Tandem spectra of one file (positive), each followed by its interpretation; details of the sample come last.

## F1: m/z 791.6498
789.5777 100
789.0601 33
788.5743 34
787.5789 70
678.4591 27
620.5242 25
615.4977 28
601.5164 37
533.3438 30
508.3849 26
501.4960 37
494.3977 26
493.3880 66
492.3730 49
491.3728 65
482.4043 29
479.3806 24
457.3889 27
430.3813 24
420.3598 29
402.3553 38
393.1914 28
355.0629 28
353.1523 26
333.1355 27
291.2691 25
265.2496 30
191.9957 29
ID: Ion formula probably C47H87N2O7+. This ion alone may not settle the call. Elutes at 11.1 min.

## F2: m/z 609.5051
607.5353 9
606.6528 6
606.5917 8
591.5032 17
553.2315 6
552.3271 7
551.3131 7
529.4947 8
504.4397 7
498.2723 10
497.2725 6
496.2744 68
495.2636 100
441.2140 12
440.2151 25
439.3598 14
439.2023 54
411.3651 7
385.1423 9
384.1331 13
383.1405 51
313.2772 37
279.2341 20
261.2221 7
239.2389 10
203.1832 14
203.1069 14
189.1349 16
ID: Ion formula C37H69O6+; adduct and structure open. A better scan would help confirm this. Some main peaks are unassigned, so the spectrum may be mixed. Elutes at 10.6 min.

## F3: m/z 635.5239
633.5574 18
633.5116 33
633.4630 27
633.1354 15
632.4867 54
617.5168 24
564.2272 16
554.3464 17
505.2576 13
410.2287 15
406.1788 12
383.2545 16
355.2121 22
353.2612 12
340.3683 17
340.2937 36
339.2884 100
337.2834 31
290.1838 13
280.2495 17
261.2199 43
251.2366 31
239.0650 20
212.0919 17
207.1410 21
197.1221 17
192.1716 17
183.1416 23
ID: Ion formula C39H71O6+; adduct and structure open. Some main peaks are unassigned, so the spectrum may be mixed. Elutes at 10.7 min.

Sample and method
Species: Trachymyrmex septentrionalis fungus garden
MS platform: maXis
Sample metadata: extract: dichloromethane/methanol; method: C18 reversed phase, ESI, maXis Q-TOF; material: fungus garden
Project: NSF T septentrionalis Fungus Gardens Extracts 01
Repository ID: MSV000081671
